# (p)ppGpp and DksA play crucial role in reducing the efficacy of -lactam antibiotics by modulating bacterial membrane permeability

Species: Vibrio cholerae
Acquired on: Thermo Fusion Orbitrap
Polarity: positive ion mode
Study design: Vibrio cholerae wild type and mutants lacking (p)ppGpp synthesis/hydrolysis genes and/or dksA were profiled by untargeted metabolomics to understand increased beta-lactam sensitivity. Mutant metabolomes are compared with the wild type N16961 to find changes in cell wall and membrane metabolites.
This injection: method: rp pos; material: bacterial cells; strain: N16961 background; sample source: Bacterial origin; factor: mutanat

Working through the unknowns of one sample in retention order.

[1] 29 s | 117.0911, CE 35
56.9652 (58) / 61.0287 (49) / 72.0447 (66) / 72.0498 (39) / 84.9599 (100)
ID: Ion C6H13O2+, likely [M+H]+ of C6H12O2; structure open. Much of the strong signal is not assigned to this ion. The spectrum may be mixed.

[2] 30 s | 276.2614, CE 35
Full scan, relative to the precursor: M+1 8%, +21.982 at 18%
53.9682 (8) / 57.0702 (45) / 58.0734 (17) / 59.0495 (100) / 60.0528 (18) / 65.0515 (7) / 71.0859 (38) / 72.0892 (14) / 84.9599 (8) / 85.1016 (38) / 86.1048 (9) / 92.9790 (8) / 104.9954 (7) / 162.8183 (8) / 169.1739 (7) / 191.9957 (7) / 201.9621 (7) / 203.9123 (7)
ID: Ion C16H35O3+, likely [M+H]+ of C16H34O3; structure open. What was isolated is the M+1 isotope of that ion.

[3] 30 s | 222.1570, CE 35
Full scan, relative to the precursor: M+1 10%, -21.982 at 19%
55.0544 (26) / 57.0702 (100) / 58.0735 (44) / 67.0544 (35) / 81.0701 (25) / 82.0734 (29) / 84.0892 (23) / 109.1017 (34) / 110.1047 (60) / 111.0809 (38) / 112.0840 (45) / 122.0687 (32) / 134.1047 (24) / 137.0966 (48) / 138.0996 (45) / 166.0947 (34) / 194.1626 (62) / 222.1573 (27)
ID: Ion formula C14H21O2+; adduct and structure open. What was isolated is the M+1 isotope of that ion.

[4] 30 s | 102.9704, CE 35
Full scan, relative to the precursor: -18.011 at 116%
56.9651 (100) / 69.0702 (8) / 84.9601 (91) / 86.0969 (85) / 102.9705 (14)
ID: Likely inorganic or metal-containing ion.

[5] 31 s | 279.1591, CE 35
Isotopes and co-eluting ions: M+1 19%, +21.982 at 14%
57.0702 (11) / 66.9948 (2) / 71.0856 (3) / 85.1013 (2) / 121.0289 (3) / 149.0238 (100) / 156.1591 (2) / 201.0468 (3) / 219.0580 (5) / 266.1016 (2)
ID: Fragment formulas: 149.0238 C8H5O3+, 57.0702 C4H9+. Likely Dibutyl phthalate, CCCCOC(=O)c1ccccc1C(=O)OCCCC or a close isomer (C16H22O4, [M+H]+). Class: Benzene and substituted derivatives.
Possible structures for C16H22O4 [M+H]+ (probability): Dibutyl phthalate, CCCCOC(=O)c1ccccc1C(=O)OCCCC, p=0.82; Diisobutyl phthalate, CC(C)COC(=O)c1ccccc1C(=O)OCC(C)C, p=0.06; other, p=0.12

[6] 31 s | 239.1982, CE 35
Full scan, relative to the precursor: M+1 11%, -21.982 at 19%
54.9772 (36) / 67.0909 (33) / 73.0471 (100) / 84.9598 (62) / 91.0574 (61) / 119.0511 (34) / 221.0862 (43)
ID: Likely siloxane background ion. A better scan would help confirm this.

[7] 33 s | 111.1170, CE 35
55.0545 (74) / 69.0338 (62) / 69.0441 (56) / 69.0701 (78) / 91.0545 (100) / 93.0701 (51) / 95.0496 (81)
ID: Fragment formulas: 69.0701 C5H9+, 55.0545 C4H7+. Ion formula C8H15+; adduct and structure open. Much of the strong signal is not assigned to this ion. The spectrum may be mixed.

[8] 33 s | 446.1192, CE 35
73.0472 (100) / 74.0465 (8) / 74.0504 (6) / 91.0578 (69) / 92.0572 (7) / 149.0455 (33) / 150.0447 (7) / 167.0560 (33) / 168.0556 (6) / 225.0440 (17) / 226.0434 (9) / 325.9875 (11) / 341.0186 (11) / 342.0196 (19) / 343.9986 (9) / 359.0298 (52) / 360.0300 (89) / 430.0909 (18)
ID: Likely siloxane background ion.

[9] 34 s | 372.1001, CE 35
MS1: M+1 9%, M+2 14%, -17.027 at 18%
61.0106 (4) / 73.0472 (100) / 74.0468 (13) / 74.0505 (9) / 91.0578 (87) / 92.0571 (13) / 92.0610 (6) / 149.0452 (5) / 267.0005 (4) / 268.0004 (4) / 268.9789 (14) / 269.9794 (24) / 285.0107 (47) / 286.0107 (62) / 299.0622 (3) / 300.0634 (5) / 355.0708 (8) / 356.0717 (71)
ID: Likely metal adduct ion. A better scan would help confirm this.

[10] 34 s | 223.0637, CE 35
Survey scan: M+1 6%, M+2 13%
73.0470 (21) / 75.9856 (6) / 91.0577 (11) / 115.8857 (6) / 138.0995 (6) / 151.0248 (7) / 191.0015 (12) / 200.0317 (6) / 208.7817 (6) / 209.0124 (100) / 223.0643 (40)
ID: Likely metal adduct ion.

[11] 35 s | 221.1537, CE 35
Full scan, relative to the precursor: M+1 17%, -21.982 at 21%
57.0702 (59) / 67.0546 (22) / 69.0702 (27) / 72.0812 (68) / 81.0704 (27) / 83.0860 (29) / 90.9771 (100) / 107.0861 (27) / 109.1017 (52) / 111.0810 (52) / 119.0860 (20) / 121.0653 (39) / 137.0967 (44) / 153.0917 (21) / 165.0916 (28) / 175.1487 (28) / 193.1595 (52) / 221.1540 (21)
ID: Assigned ions: 193.1595 C13H21O+, 57.0702 C4H9+. Ion formula C14H21O2+; adduct and structure open.

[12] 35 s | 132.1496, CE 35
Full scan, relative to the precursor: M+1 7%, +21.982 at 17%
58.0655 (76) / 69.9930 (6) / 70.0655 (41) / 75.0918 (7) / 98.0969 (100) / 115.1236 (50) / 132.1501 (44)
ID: Fragment formulas: 115.1236 C6H15N2+, 75.0918 C3H11N2+, 70.0655 C4H8N+, 58.0655 C3H8N+. Ion formula C6H18N3+; adduct and structure open. Class: Organonitrogen compounds.

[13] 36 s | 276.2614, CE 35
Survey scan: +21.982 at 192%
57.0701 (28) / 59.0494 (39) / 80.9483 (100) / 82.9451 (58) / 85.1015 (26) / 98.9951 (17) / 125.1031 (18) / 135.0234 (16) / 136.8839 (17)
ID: Ion formula C16H35O3+; adduct and structure open. What was isolated is the M+1 isotope of that ion.

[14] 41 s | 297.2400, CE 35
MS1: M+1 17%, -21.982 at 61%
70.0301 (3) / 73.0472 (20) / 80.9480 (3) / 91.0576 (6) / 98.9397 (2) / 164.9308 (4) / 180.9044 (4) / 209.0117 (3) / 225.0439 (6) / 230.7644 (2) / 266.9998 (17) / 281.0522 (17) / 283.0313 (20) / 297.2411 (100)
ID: Ion formula C16H34NaO3+; adduct and structure open. Another ion of the same compound would help confirm this.

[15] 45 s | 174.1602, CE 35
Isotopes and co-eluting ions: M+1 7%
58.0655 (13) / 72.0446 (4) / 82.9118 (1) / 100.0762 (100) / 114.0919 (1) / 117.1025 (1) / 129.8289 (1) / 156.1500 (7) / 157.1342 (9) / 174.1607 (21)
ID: Assigned ions: 157.1342 C8H17N2O+, 156.1500 C8H18N3+, 100.0762 C5H10NO+, 58.0655 C3H8N+. [M+H]+ of C8H19N3O; best candidate, uncertain: N-[3-(3-aminopropylamino)propyl]acetamide, CC(=O)NCCCNCCCN.
Possible structures for C8H19N3O [M+H]+ (probability): N-[3-(3-aminopropylamino)propyl]acetamide, CC(=O)NCCCNCCCN, p=0.65; other, p=0.35

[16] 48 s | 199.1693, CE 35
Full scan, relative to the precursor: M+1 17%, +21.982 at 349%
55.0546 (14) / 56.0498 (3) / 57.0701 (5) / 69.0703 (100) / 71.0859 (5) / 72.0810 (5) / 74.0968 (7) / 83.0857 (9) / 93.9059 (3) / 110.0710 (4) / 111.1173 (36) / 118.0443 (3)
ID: Peaks explained: 111.1173 C8H15+, 83.0857 C6H11+, 69.0703 C5H9+, 55.0546 C4H7+. Ion C12H23O2+, likely [M+H]+ of C12H22O2; structure open.

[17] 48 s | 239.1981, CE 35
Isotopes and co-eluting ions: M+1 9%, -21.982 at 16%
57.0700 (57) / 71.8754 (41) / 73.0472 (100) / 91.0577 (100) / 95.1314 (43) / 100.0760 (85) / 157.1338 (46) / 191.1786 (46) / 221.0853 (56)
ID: Likely siloxane background ion. A better scan would help confirm this.

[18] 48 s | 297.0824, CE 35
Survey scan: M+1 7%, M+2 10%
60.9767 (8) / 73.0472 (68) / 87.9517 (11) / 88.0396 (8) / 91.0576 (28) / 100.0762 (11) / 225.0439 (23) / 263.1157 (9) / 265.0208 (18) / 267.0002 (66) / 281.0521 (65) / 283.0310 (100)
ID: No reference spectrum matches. No formula scored well. Small ions: 100.0762 C5H10NO+, 88.0396 C3H6NO2+.

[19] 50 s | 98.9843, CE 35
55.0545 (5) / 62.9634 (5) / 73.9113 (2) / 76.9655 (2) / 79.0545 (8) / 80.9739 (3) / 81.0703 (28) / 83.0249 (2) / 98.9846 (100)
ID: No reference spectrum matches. No formula scored well. Losses from the precursor: H2O to 80.9739, 2 H2O to 62.9634.

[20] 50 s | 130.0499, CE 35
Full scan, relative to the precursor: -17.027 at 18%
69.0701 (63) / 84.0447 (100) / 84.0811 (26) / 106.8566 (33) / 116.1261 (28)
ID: Ion formula C5H8NO3+; adduct and structure open. Possibly formed in the source. Much of the strong signal is not assigned to this ion.

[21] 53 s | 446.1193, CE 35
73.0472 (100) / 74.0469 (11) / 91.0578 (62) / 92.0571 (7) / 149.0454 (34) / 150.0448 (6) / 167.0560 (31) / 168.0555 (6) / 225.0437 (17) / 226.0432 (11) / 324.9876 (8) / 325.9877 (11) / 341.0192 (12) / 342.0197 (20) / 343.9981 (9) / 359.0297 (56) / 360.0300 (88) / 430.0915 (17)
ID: Likely siloxane background ion.

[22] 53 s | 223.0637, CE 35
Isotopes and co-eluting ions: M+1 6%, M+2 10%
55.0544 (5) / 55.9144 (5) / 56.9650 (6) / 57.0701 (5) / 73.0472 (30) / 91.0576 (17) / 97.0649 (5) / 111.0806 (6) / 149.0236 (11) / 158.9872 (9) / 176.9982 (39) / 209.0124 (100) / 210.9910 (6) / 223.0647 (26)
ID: Likely metal adduct ion.

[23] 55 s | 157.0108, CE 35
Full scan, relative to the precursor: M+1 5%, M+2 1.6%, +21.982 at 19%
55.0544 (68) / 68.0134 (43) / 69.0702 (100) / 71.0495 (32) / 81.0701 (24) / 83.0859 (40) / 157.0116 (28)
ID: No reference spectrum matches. No formula scored well.

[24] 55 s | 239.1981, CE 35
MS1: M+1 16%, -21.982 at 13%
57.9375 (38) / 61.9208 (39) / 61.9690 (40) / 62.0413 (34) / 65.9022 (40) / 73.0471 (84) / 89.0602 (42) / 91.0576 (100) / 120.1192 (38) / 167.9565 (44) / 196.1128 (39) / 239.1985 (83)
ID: Likely siloxane background ion. A better scan would help confirm this.

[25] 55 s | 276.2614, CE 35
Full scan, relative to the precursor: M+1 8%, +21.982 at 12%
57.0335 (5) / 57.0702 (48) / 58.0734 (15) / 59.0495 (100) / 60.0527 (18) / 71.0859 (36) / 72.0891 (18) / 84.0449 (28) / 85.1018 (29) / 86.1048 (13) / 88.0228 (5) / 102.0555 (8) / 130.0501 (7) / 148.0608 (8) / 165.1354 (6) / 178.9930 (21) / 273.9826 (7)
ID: Ion C16H35O3+, likely [M+H]+ of C16H34O3; structure open. What was isolated is the M+1 isotope of that ion.
